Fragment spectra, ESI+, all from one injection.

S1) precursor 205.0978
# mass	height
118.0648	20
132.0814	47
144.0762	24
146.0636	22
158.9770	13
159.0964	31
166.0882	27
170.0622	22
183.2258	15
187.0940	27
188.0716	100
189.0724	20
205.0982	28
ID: Ion C11H13N2O2+, likely [M+H]+ of C11H12N2O2; structure open. Retention time: 0.8 min.

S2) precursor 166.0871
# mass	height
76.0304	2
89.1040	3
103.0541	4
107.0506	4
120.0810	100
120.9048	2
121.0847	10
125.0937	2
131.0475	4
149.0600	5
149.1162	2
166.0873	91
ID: Ion C9H12NO2+, likely [M+H]+ of C9H11NO2; structure open. This scan alone may not settle the call. (p = 0.74). Retention time: 0.8 min.
Chance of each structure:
- Phenylalanine, NC(Cc1ccccc1)C(=O)O as [M+H]+: 0.13
- Cinnamic acid, O=C(O)C=Cc1ccccc1 as [M+NH4]+: 0.03
- none of these: 0.84
Assigned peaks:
- 120.0810: C8H10N+ loss of CH2O2
- 149.0600: C9H9O2+ loss of NH3
- 166.0873: C9H12NO2+ (precursor)

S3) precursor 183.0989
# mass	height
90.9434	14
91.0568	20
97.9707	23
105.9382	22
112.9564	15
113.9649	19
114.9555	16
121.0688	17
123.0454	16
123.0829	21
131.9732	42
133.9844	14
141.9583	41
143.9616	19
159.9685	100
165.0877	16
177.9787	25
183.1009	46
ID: Likely inorganic or metal-containing ion. This scan alone may not settle the call. (p = 0.78). Retention time: 0.8 min.

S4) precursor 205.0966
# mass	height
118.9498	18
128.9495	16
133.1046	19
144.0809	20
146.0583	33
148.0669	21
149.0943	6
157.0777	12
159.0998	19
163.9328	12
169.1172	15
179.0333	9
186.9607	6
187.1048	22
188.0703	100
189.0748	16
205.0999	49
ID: The ion is C11H13N2O2+. This scan alone may not settle the call. Retention time: 0.8 min.

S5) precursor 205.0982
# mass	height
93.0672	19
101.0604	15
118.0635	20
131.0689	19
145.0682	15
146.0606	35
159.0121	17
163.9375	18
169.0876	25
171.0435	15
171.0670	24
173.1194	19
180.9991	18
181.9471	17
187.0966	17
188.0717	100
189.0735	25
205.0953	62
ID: Mass differences fit NH3 to 188.0717. By mass alone: 101.0604 C5H9O2+. Formula: undetermined. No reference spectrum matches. Retention time: 0.9 min.

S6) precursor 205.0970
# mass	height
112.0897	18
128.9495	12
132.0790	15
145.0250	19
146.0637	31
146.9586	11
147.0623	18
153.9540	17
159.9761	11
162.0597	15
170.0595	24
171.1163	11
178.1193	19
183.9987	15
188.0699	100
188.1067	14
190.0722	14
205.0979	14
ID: Ion C11H13N2O2+, likely [M+H]+ of C11H12N2O2; structure open. Some main peaks are unassigned, so the spectrum may be mixed. Retention time: 0.9 min.

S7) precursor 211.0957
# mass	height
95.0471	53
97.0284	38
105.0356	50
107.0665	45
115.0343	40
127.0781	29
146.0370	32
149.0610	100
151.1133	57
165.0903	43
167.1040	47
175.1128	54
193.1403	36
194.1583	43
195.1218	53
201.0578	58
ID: Ion formula probably C11H15O4+. This scan alone may not settle the call. Some main peaks are unassigned, so the spectrum may be mixed. Retention time: 1.0 min.

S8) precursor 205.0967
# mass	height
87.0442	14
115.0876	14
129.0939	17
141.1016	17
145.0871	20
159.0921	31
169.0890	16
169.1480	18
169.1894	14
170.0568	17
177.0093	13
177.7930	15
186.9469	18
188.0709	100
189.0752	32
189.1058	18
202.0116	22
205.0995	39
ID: Ion formula probably C11H13N2O2+. Retention time: 1.1 min.

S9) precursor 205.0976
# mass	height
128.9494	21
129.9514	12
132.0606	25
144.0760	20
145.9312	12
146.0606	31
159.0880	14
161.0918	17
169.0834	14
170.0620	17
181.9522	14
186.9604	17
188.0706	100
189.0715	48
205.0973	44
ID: The ion is C11H13N2O2+. This scan alone may not settle the call. Retention time: 1.1 min.

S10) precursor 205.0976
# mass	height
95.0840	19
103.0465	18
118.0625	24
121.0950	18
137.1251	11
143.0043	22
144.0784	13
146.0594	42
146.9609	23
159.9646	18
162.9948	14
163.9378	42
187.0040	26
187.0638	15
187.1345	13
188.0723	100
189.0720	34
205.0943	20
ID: Ion C11H13N2O2+, likely [M+H]+ of C11H12N2O2; structure open. Some main peaks are unassigned, so the spectrum may be mixed. Retention time: 1.1 min.

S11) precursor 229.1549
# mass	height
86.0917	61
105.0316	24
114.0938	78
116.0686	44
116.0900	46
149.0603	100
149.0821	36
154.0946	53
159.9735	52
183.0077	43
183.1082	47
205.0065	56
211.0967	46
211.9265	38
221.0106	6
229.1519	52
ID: Ion formula probably C11H21N2O3+. The call may need more than this one scan. Some main peaks are unassigned, so the spectrum may be mixed. Retention time: 1.1 min.

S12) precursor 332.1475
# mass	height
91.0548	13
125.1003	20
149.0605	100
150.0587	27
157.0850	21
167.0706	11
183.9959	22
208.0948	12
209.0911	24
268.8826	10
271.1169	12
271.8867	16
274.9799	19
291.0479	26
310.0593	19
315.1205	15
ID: Mass differences fit NH3 to 315.1205. By mass alone: 167.0706 C9H11O3+, 91.0548 C7H7+. Formula: undetermined. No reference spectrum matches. Retention time: 1.2 min.

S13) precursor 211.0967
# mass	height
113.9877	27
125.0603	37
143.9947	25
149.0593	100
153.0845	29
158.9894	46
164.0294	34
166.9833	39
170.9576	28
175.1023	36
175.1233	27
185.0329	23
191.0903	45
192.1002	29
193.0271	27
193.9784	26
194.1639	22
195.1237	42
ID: Ion formula probably C11H15O4+. Some main peaks are unassigned, so the spectrum may be mixed. Retention time: 1.3 min.

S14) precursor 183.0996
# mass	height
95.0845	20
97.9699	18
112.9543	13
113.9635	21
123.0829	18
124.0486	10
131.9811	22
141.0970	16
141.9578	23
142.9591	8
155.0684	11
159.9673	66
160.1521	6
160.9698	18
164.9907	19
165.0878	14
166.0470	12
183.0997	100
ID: Mass differences fit H2O to 165.0878, C2H4 to 155.0684. Formula: undetermined. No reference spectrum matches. Retention time: 1.4 min.

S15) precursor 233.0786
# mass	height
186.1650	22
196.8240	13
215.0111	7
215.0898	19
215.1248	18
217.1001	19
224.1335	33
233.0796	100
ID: Ion formula probably C11H14NaO4+. This ion alone may not settle the call. Some main peaks are unassigned, so the spectrum may be mixed. Retention time: 1.5 min.

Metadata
Species: Homo sapiens
Instrument: maXis
Extract: ethanol-water (1:1)
Clinical group: psoriasis
Material: skin swab
Method: C18 reverse phase, ESI positive, maXis
Dataset: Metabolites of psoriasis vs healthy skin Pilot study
